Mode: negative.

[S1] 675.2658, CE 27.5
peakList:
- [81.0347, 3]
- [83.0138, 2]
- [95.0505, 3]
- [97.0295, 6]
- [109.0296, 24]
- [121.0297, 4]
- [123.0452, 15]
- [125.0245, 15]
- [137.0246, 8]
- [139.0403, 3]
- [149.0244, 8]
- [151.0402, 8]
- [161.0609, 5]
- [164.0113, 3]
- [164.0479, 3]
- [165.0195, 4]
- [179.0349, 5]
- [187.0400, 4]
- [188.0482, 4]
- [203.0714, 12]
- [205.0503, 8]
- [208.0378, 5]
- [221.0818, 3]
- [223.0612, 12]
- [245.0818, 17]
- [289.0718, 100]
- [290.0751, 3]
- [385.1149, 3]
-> Formula candidates: C34H43O14-, score 0.84. If right, neutral C34H44O14, [M-H]-. Under C34H43O14-: fragment formulas: 289.0718 C15H13O6-, 245.0818 C14H13O4-, 223.0612 C11H11O5-, 205.0503 C11H9O4-, 203.0714 C12H11O3-, 187.0400 C11H7O3-, 179.0349 C9H7O4-, 165.0195 C8H5O4-, 161.0609 C10H9O2-, 151.0402 C8H7O3-, 149.0244 C8H5O3-, 137.0246 C7H5O3-, 125.0245 C6H5O3-, 123.0452 C7H7O2-, 109.0296 C6H5O2-, 97.0295 C5H5O2-.

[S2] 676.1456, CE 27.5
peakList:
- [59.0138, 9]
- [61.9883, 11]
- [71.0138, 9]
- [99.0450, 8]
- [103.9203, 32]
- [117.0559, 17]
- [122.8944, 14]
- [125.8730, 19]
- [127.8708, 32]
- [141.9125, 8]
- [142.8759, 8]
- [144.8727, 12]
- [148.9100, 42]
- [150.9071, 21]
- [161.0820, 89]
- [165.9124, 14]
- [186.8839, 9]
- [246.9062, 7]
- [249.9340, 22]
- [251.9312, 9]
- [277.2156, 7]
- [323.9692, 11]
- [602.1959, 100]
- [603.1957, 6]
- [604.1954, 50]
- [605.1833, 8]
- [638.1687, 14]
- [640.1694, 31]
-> Mass differences fit HCl to 640.1694. Fragments with one fitting formula: 161.0820 C7H13O4-, 117.0559 C5H9O3-, 99.0450 C5H7O2-, 71.0138 C3H3O2-, 59.0138 C2H3O2-.

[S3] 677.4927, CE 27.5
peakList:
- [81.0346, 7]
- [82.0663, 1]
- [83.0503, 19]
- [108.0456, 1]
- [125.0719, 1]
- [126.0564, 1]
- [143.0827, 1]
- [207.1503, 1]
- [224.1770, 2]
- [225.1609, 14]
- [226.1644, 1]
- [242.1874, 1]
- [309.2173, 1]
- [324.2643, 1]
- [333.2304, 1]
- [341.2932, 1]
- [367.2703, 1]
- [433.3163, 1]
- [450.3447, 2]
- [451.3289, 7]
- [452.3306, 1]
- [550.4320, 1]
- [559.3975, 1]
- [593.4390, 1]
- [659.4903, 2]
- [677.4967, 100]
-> Fragments with one fitting formula: 125.0719 C6H9N2O-, 83.0503 C5H7O-, 81.0346 C5H5O-.

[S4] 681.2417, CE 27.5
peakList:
- [57.0346, 1]
- [58.0059, 1]
- [59.0138, 100, "C2H3O2-"]
- [71.0138, 59, "C3H3O2-"]
- [72.9930, 2]
- [73.0296, 1]
- [83.0138, 1]
- [85.0296, 9, "C4H5O2-"]
- [87.0088, 3]
- [89.0245, 74, "C3H5O3-"]
- [95.0137, 4]
- [101.0244, 25, "C4H5O3-"]
- [113.0246, 22, "C5H5O3-"]
- [119.0351, 27, "C4H7O4-"]
- [131.0351, 3]
- [143.0352, 6, "C6H7O4-"]
- [149.0455, 3]
- [161.0456, 7, "C6H9O5-"]
- [179.0561, 22, "C6H11O6-"]
- [339.1237, 1]
- [381.1334, 2]
- [501.1765, 9, "C26H29O10-"]
- [661.6171, 1]
-> Tentatively COc1cc(C2OCC3C(c4ccc(OC5OC(COC6OC(CO)C(O)C(O)C6O)C(O)C(O)C5O)c(OC)c4)OCC23)ccc1O or a related isomer (C32H42O16, [M-H]-).
Structure candidates for C32H42O16 [M-H]-, most likely first: COc1cc(C2OCC3C(c4ccc(OC5OC(COC6OC(CO)C(O)C(O)C6O)C(O)C(O)C5O)c(OC)c4)OCC23)ccc1O, p=0.10; other, p=0.90

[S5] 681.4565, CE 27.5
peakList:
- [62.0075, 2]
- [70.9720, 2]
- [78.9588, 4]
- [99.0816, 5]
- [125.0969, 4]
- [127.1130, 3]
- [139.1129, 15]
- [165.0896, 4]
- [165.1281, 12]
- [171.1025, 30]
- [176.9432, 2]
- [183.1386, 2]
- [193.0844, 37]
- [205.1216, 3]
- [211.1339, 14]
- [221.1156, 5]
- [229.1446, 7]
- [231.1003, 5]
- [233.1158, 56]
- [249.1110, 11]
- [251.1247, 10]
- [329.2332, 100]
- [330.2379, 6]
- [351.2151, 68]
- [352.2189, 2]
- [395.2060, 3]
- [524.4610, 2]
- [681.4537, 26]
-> Fragments with one fitting formula: 171.1025 C9H15O3-, 139.1129 C9H15O-, 99.0816 C6H11O-.

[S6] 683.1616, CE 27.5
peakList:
- [59.0138, 42, "C2H3O2-"]
- [72.9931, 5, "C2HO3-"]
- [103.0553, 2]
- [112.9881, 2]
- [119.0503, 6, "C8H7O-"]
- [134.0367, 2]
- [135.0458, 4]
- [147.0452, 100, "C9H7O2-"]
- [148.0486, 4]
- [165.0557, 91, "C9H9O3-"]
- [166.0591, 4]
- [179.0351, 2]
- [193.0510, 2]
- [207.0662, 51, "C11H11O4-"]
- [208.0700, 2]
- [219.0295, 1]
- [253.0712, 1]
- [281.0451, 2]
- [283.0610, 5, "C16H11O5-"]
- [293.0323, 1]
- [311.0561, 9, "C17H11O6-"]
- [341.0658, 2]
- [389.1241, 1]
- [431.0973, 11]
-> Best ion formula, uncertain: C33H31O16-.

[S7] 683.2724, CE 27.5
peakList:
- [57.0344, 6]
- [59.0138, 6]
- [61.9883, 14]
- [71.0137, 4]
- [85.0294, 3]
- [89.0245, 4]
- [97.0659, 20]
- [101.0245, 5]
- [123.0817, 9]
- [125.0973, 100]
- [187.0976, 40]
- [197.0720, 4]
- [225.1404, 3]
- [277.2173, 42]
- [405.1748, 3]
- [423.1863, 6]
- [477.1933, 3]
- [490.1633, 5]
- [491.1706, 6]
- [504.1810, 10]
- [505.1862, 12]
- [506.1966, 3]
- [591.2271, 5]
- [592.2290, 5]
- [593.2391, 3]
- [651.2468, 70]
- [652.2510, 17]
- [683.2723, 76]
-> Mass differences fit CH4O to 651.2468. Fragments with one fitting formula: 125.0973 C8H13O-, 123.0817 C8H11O-, 97.0659 C6H9O-, 59.0138 C2H3O2-, 57.0344 C3H5O-. Formula candidates: C37H39N4O9-, score 0.14.

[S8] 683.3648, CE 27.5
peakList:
- [59.0138, 100, "C2H3O2-"]
- [71.0138, 15, "C3H3O2-"]
- [73.0294, 5, "C3H5O2-"]
- [83.0141, 2]
- [85.0295, 4, "C4H5O2-"]
- [89.0245, 12, "C3H5O3-"]
- [95.0143, 1]
- [101.0245, 10, "C4H5O3-"]
- [113.0245, 6, "C5H5O3-"]
- [119.0350, 5, "C4H7O4-"]
- [143.0349, 1]
- [161.0454, 3]
- [179.0562, 3]
- [623.3434, 3]
- [641.3586, 2]
- [683.3643, 1, "C35H55O13- precursor"]
-> Best ion formula, uncertain: C35H55O13-.

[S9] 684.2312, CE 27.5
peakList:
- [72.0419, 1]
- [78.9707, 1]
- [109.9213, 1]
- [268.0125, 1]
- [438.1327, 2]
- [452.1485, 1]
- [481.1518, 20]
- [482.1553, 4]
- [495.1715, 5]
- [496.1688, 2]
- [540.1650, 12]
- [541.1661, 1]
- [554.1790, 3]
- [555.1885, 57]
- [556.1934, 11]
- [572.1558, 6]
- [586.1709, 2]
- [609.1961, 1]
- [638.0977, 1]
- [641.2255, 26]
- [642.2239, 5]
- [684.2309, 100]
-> Mass differences fit HNCO to 641.2255, C5H7NO3 to 555.1885, C8H13NO5 to 481.1518.

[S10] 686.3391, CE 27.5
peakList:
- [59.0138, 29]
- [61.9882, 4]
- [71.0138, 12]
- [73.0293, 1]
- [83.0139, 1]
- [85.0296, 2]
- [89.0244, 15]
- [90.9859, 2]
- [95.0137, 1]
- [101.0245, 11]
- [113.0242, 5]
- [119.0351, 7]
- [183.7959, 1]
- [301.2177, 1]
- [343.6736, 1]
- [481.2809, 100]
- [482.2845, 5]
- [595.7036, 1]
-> Formula candidates: C33H52NO14-, score 0.88. Under C33H52NO14-: main product ions: 481.2809 C26H41O8-, 119.0351 C4H7O4-, 113.0242 C5H5O3-, 101.0245 C4H5O3-, 89.0244 C3H5O3-, 71.0138 C3H3O2-, 59.0138 C2H3O2-.

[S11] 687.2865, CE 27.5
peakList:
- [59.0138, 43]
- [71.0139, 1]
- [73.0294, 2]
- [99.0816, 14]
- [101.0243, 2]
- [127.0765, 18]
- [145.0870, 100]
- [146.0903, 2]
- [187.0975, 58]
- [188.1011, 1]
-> Formula candidates: C32H47O16-, score 0.87. If right, neutral C32H48O16, [M-H]-. Under C32H47O16-: main product ions: 187.0975 C9H15O4-, 145.0870 C7H13O3-, 127.0765 C7H11O2-, 99.0816 C6H11O-, 59.0138 C2H3O2-.

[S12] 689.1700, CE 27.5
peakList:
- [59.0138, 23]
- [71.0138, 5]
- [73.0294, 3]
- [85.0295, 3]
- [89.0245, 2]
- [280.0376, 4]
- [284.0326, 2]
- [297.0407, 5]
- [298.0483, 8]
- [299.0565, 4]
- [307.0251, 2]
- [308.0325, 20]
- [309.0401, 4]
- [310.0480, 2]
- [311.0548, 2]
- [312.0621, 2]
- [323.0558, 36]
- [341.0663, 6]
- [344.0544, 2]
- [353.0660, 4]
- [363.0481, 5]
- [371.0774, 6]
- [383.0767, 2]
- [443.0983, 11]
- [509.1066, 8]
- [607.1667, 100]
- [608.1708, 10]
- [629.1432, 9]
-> Fragments with one fitting formula: 71.0138 C3H3O2-, 59.0138 C2H3O2-.

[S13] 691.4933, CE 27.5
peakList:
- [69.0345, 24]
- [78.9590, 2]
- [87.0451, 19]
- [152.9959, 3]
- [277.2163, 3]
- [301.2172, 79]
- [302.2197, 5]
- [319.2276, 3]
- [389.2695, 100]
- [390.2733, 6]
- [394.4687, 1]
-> Fragments with one fitting formula: 87.0451 C4H7O2-, 69.0345 C4H5O-.

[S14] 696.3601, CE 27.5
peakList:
- [59.0138, 13, "C2H3O2-"]
- [61.9882, 5]
- [71.0138, 9, "C3H3O2-"]
- [89.0245, 10, "C3H5O3-"]
- [101.0245, 9, "C4H5O3-"]
- [112.9882, 14, "C4HO4-"]
- [113.0243, 5, "C5H5O3-"]
- [121.0297, 6, "C7H5O2-"]
- [122.0374, 6]
- [151.0640, 4]
- [152.0718, 27, "C8H10NO2-"]
- [161.0457, 3]
- [181.1239, 4, "C11H17O2-"]
- [211.1337, 4]
- [247.2074, 4, "C17H27O-"]
- [251.1654, 4]
- [253.0929, 21, "C9H17O8-"]
- [289.1821, 4]
- [291.1965, 51, "C18H27O3-"]
- [307.1911, 12, "C18H27O4-"]
- [309.2072, 100, "C18H29O4-"]
- [310.2106, 7]
- [497.2757, 4, "C26H41O9-"]
- [498.2767, 4]
- [543.2822, 14, "C27H43O11-"]
- [545.2964, 96, "C27H45O11-"]
- [546.2997, 9]
- [696.3655, 9, "C35H54NO13- precursor"]
-> Best ion formula, uncertain: C35H54NO13-.

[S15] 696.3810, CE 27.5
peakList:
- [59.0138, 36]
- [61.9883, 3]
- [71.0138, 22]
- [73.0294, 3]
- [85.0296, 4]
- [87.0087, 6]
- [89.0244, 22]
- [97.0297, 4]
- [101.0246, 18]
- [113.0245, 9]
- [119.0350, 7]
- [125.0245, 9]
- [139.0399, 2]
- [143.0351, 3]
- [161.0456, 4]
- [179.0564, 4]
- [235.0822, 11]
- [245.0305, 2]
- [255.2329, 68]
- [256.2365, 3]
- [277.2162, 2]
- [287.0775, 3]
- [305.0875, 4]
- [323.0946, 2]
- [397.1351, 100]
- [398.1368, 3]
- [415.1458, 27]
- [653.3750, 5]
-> Fragments with one fitting formula: 125.0245 C6H5O3-, 119.0350 C4H7O4-, 113.0245 C5H5O3-, 101.0246 C4H5O3-, 89.0244 C3H5O3-, 87.0087 C3H3O3-, 71.0138 C3H3O2-, 59.0138 C2H3O2-.

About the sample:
Species named by the depositors: Sagittaria trifolia
MS platform: Q Exactive
Dataset: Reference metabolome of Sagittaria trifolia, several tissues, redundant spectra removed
